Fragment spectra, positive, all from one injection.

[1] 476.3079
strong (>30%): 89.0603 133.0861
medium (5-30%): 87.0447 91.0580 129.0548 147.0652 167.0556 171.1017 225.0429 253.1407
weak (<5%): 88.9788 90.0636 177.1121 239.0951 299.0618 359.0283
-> Fragments with one fitting formula: 133.0861 C6H13O3+, 129.0548 C6H9O3+, 89.0603 C4H9O2+, 87.0447 C4H7O2+. Possible markers: 133.0861 (polyethylene glycol unit), 89.0603 (polyethylene glycol unit). Observed at 2.3 min.

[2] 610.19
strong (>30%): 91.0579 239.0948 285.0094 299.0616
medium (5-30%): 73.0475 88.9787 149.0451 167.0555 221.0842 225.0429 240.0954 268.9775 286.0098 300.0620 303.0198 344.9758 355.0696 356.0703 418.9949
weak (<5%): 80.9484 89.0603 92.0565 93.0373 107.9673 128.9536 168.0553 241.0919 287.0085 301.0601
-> Likely siloxane background ion. Estimated probability 0.95. Observed at 2.2 min.

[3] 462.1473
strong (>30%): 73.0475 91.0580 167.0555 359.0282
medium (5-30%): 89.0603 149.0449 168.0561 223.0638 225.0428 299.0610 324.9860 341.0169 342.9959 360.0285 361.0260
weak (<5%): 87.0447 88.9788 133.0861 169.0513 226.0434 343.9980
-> Likely siloxane background ion. Estimated probability 0.95. Observed at 2.4 min.

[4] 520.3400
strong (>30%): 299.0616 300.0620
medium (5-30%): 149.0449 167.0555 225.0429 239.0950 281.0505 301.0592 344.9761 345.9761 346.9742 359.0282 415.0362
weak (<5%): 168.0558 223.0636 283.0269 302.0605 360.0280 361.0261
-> Likely siloxane background ion. Estimated probability 0.95. Observed at 2.2 min.

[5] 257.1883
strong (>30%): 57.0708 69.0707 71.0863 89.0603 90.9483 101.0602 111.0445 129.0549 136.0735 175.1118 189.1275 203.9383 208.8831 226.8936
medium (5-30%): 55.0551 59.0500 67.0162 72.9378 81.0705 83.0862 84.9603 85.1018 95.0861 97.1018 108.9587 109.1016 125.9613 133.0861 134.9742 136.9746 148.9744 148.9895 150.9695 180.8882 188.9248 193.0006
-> Fragments with one fitting formula: 111.0445 C6H7O2+, 109.1016 C8H13+, 101.0602 C5H9O2+, 97.1018 C7H13+, 95.0861 C7H11+, 89.0603 C4H9O2+, 85.1018 C6H13+, 83.0862 C6H11+, 81.0705 C6H9+, 71.0863 C5H11+, 69.0707 C5H9+, 59.0500 C3H7O+. Possible markers: 89.0603 (polyethylene glycol unit). Observed at 2.2 min.

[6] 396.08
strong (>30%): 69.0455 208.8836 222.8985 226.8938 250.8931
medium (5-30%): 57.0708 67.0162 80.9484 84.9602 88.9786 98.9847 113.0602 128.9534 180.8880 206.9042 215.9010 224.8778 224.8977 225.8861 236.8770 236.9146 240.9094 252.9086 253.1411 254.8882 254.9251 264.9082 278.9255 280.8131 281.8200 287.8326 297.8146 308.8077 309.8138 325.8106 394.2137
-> Likely inorganic or metal-containing ion. Estimated probability 0.65. Observed at 2.3 min.

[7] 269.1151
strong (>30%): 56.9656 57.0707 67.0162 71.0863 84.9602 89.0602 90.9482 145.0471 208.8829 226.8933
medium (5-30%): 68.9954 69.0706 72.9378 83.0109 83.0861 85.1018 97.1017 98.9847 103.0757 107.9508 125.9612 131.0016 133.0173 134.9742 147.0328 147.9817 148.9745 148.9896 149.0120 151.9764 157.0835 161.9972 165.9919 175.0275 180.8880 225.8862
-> Fragments with one fitting formula: 103.0757 C5H11O2+, 97.1017 C7H13+, 89.0602 C4H9O2+, 85.1018 C6H13+, 83.0861 C6H11+, 71.0863 C5H11+, 69.0706 C5H9+, 57.0707 C4H9+. Possible markers: 89.0602 (polyethylene glycol unit). Observed at 2.3 min.

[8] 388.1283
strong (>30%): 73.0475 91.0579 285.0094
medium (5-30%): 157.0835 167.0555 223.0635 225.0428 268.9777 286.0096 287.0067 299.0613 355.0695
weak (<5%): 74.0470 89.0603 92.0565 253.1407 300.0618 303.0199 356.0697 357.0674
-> Likely siloxane background ion. Estimated probability 0.95. Observed at 2.4 min.

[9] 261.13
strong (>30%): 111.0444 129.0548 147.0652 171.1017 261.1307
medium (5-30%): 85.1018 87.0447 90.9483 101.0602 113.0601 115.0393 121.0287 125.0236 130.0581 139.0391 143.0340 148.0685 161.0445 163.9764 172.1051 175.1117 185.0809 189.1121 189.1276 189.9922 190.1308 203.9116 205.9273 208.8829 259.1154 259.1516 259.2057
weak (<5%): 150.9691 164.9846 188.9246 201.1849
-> Fragments with one fitting formula: 85.1018 C6H13+. Observed at 2.4 min.

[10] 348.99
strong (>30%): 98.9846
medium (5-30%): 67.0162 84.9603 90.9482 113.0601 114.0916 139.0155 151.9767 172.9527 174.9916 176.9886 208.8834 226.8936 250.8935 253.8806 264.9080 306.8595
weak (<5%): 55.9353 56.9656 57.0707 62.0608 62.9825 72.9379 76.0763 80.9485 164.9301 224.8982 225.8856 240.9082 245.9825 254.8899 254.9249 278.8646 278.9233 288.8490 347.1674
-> Fragments with one fitting formula: 114.0916 C6H12NO+, 113.0601 C6H9O2+. Observed at 2.3 min.

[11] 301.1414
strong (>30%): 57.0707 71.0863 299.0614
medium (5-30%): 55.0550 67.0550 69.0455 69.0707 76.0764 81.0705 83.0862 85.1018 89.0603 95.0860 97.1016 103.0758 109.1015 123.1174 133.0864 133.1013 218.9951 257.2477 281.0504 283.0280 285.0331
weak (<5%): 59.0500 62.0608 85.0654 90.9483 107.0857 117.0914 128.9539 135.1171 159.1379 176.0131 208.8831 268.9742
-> Fragments with one fitting formula: 133.1013 C10H13+, 133.0864 C6H13O3+, 123.1174 C9H15+, 109.1015 C8H13+, 103.0758 C5H11O2+, 97.1016 C7H13+, 95.0860 C7H11+, 89.0603 C4H9O2+, 85.1018 C6H13+, 83.0862 C6H11+, 81.0705 C6H9+, 76.0764 C3H10NO+, 71.0863 C5H11+, 69.0707 C5H9+, 69.0455 C3H5N2+, 67.0550 C5H7+, 57.0707 C4H9+, 55.0550 C4H7+. Possible markers: 89.0603 (polyethylene glycol unit). Observed at 2.4 min.

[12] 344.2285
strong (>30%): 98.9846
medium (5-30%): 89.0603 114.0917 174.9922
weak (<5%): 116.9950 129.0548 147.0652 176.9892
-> Fragments with one fitting formula: 114.0917 C6H12NO+, 89.0603 C4H9O2+. Observed at 2.3 min.

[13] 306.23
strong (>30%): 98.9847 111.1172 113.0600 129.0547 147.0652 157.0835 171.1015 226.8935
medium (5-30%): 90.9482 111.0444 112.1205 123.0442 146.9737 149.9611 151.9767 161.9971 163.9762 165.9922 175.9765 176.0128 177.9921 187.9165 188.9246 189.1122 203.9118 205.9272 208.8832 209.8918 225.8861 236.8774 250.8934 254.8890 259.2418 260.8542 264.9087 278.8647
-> Fragments with one fitting formula: 111.1172 C8H15+. Observed at 2.3 min.

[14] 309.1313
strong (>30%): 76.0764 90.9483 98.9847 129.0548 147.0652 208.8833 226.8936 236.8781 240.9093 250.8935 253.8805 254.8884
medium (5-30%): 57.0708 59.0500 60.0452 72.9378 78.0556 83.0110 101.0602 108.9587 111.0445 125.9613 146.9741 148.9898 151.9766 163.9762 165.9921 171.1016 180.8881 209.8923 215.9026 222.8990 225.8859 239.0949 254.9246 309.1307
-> Fragments with one fitting formula: 129.0548 C6H9O3+, 111.0445 C6H7O2+, 101.0602 C5H9O2+, 78.0556 C2H8NO2+, 76.0764 C3H10NO+, 60.0452 C2H6NO+, 59.0500 C3H7O+. Observed at 2.3 min.

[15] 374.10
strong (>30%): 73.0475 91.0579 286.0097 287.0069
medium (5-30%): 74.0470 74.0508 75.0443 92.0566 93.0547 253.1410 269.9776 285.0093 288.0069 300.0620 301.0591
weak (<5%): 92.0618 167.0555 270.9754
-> Likely metal adduct ion. Estimated probability 0.53. Observed at 2.4 min.

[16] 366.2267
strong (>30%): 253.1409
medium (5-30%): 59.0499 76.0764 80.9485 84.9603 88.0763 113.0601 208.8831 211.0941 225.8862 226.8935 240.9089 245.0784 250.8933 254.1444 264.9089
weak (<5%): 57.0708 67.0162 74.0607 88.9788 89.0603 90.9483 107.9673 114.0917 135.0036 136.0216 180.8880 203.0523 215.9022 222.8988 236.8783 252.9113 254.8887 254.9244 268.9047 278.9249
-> Fragments with one fitting formula: 113.0601 C6H9O2+, 88.0763 C4H10NO+, 76.0764 C3H10NO+, 59.0499 C3H7O+. Observed at 2.3 min.

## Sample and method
Organism or sample type: Theonella swinhoei
MS platform: Q Exactive
Preparation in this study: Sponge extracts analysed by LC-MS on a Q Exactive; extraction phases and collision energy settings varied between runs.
Data set: Theonella swinhoei (white chemotype)
